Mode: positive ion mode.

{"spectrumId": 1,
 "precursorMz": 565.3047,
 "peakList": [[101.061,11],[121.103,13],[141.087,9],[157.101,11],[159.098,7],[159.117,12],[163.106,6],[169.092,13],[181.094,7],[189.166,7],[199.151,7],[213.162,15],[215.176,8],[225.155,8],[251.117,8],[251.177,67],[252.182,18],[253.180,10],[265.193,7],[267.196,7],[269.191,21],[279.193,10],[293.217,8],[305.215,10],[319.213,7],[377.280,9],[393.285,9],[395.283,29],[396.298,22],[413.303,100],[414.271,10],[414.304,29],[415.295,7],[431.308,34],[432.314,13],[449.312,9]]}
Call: Composition C27H49O10S+; not identified further. This scan alone may not settle the call. Much of the strong signal is not assigned to this ion. Retention 3.7 min.

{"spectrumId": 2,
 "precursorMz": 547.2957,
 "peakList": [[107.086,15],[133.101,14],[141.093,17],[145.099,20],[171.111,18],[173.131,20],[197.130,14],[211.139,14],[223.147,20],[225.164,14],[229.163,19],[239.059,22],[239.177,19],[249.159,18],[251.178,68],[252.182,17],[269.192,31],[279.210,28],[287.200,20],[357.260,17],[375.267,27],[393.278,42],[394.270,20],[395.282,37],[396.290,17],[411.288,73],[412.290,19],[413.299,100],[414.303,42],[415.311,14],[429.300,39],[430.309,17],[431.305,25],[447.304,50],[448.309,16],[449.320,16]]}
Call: Composition C27H47O9S+; not identified further. This scan alone may not settle the call. Much of the strong signal is not assigned to this ion. Retention 3.9 min.

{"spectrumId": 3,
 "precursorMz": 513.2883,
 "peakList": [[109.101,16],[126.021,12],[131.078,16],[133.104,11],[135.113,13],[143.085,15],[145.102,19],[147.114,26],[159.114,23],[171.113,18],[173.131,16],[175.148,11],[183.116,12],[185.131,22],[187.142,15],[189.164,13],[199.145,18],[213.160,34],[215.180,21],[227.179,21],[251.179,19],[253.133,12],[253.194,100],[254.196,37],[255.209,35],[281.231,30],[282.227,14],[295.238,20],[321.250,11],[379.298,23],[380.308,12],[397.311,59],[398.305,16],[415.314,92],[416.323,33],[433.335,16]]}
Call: Composition C27H45O7S+; not identified further. This scan alone may not settle the call. Confidence 0.96. Retention 3.9 min.
Fragment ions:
397.311 C24H45O2S+ (loss of C3O5)
281.231 C18H33S+
255.209 C19H27+
253.194 C19H25+
251.179 C19H23+
227.179 C17H23+
215.180 C16H23+
189.164 C14H21+
185.131 C14H17+
183.116 C14H15+
175.148 C13H19+
173.131 C13H17+
145.102 C11H13+
143.085 C11H11+
133.104 C7H17S+
109.101 C8H13+

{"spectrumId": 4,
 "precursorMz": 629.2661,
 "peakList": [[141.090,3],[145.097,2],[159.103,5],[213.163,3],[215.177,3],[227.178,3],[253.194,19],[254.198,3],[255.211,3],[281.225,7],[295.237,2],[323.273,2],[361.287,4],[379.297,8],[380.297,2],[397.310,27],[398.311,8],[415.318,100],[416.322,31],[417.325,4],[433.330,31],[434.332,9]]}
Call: Tentative composition C27H49O12S2+. Much of the strong signal is not assigned to this ion. Retention 4.0 min.

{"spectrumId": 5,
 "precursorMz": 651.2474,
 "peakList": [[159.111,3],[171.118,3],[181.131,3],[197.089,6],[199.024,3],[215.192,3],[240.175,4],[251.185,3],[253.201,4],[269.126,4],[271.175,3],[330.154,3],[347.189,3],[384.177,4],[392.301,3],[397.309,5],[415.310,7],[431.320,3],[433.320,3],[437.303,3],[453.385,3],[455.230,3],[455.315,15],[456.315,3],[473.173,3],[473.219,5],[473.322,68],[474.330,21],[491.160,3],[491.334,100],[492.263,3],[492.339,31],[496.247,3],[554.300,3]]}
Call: Tentative composition C34H36N4NaO8+. Another ion of the same compound would help confirm this. Much of the strong signal is not assigned to this ion. Retention 4.0 min.

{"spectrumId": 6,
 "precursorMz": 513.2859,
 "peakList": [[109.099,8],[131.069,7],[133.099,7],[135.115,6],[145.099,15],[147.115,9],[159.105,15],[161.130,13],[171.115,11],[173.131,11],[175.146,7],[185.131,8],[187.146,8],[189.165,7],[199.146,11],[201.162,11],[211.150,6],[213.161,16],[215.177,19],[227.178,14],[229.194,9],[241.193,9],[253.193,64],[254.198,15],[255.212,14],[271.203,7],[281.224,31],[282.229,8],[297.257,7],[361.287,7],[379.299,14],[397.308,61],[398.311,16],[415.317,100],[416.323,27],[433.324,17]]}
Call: [M+H-2H2O]+ of C27H48O9S; a weak lead is 5beta-scymnol sulfate, CC(CCC(O)C(CO)COS(=O)(=O)O)C1CCC2C3C(O)CC4CC(O)CCC4(C)C3CC(O)C12C or something close to it. Class: Steroids and steroid derivatives. Confidence 0.51. Retention 4.1 min.
Fragment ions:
415.317 C27H43O3+ (loss of H2O4S)
379.299 C24H43OS+ (loss of C3H2O6)
297.257 C22H33+
281.224 C21H29+
271.203 C19H27O+
253.193 C19H25+
241.193 C18H25+
229.194 C17H25+
227.178 C17H23+
211.150 C13H23S+
201.162 C15H21+
199.146 C15H19+
185.131 C14H17+
173.131 C13H17+
171.115 C13H15+
147.115 C11H15+
135.115 C10H15+
133.099 C10H13+
131.069 C6H11O3+
Chance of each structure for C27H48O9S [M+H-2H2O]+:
5beta-scymnol sulfate, CC(CCC(O)C(CO)COS(=O)(=O)O)C1CCC2C3C(O)CC4CC(O)CCC4(C)C3CC(O)C12C: 39%
none of these: 61%

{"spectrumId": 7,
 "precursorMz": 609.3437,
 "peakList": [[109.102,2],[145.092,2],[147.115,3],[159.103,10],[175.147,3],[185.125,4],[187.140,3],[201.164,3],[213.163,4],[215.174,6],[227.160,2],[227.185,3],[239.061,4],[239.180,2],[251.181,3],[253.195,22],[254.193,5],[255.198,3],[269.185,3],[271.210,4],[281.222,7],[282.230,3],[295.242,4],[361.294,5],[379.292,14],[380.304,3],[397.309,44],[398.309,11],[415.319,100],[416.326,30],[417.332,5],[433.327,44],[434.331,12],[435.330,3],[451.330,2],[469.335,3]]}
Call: Tentative composition C32H50NO10+. What was isolated is the M+1 isotope of that ion. Confidence 0.72. Retention 4.2 min.

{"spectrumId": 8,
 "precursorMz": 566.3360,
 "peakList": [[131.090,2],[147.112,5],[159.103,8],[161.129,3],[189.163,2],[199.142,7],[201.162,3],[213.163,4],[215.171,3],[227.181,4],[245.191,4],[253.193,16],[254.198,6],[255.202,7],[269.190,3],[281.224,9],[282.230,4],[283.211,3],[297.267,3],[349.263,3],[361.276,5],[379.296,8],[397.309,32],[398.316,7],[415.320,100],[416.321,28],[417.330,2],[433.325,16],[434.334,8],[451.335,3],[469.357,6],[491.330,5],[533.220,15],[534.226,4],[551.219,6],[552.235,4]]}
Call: [M+NH4]+ of C27H48O9S; a weak lead is 5beta-scymnol sulfate, CC(CCC(O)C(CO)COS(=O)(=O)O)C1CCC2C3C(O)CC4CC(O)CCC4(C)C3CC(O)C12C or something close to it. Class: Steroids and steroid derivatives. Confidence 0.51. Retention 4.3 min.
Fragment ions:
415.320 C24H47O3S+ (loss of C3H5NO6)
361.276 C20H41O3S+
281.224 C21H29+
253.193 C19H25+
159.103 C8H15O3+
Chance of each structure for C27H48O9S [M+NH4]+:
5beta-scymnol sulfate, CC(CCC(O)C(CO)COS(=O)(=O)O)C1CCC2C3C(O)CC4CC(O)CCC4(C)C3CC(O)C12C: 18%
none of these: 82%

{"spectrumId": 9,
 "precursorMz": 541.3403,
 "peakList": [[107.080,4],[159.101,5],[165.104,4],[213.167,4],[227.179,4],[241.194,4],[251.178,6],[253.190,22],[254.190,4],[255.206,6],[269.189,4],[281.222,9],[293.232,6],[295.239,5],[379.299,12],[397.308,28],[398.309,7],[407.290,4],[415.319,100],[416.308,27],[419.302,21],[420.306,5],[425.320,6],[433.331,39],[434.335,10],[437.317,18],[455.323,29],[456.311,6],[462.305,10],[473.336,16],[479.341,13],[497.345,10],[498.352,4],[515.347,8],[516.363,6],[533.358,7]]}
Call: Tentative composition C29H50NO6S+. What was isolated is the M+1 isotope of that ion. Confidence 0.83. Retention 4.3 min.

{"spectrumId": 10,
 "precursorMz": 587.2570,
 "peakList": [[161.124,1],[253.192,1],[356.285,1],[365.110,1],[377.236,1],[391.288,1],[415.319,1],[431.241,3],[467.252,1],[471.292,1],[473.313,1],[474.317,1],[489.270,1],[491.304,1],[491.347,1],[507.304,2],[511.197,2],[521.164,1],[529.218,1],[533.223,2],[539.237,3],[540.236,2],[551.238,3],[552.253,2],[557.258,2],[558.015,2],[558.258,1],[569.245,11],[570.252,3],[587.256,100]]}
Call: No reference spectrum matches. No confident formula. Losses from the precursor: H2O to 569.245, 2 H2O to 551.238, 3 H2O to 533.223, SO3 to 507.304. Retention 4.3 min.

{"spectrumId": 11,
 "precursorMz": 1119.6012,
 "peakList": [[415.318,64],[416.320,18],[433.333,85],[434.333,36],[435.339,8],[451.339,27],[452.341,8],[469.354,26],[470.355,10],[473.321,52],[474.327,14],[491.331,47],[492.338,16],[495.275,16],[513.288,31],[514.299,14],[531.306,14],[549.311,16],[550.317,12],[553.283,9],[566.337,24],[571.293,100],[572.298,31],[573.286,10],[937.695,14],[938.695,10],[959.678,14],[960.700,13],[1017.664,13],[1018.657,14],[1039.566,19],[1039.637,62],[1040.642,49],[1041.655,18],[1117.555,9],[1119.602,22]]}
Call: Tentative composition C54H96NaO18S2+. Class: Steroids and steroid derivatives. Confidence 0.74. Retention 4.4 min.
Fragment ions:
1119.602 C54H96NaO18S2+ precursor
1039.637 C54H96NaO15S+ (loss of SO3)

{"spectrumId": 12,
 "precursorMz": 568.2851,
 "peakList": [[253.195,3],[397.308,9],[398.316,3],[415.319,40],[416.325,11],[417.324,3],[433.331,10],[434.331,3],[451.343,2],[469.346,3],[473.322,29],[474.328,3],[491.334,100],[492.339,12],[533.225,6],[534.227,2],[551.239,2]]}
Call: Tentative composition C27H47NNaO8S+. This scan alone may not settle the call. Much of the strong signal is not assigned to this ion. Retention 4.4 min.

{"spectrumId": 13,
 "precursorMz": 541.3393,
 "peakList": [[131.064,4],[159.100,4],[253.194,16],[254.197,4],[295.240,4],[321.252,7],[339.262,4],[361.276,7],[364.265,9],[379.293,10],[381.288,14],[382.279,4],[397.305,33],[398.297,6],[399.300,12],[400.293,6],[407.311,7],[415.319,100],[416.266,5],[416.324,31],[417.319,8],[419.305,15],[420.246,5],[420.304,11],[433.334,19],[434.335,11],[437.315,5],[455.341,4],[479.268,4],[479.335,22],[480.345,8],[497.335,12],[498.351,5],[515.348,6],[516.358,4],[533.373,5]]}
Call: Tentative composition C29H50NO6S+. What was isolated is the M+1 isotope of that ion. Confidence 0.77. Retention 4.4 min.

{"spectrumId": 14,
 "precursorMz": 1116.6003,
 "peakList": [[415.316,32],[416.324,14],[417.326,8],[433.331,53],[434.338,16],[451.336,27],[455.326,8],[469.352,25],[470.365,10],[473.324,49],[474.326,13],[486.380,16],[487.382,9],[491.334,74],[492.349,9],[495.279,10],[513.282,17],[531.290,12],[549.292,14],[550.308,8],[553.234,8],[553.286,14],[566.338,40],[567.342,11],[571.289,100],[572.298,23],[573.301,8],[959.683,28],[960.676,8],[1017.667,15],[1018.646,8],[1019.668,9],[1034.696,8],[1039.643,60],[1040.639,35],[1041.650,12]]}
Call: Tentative composition C58H95NNaO14S2+. Another ion of the same compound would help confirm this. Confidence 0.76. Retention 4.5 min.
Fragment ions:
1040.639 C57H95NNaO12S+ (loss of CO2S)
1018.646 C58H93NNaO10S+ (loss of H2O4S)
959.683 C56H95O12+ (loss of C2NNaO2S2)
487.382 C28H55O4S+
415.316 C25H44NaO3+

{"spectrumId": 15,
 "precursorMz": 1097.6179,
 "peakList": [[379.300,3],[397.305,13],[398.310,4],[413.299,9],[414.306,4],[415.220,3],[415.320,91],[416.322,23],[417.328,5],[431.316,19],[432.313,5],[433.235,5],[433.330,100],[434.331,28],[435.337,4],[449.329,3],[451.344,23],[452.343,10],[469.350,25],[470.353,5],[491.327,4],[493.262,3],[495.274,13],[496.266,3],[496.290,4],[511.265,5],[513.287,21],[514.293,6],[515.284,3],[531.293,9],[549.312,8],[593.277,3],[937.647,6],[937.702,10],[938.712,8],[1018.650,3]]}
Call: Tentative composition C54H97O18S2+. Confidence 0.69. Retention 4.5 min.
Fragment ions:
433.235 C28H33O4+

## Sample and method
Source given for the study: animalia
Acquired on: maXis
Preparation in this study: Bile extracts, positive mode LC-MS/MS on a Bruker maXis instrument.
Method: positive mode LC-MS/MS, maXis
Material: bile
Data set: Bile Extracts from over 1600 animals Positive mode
Keywords: Bile Acids, Animals, Bile Salts
MassIVE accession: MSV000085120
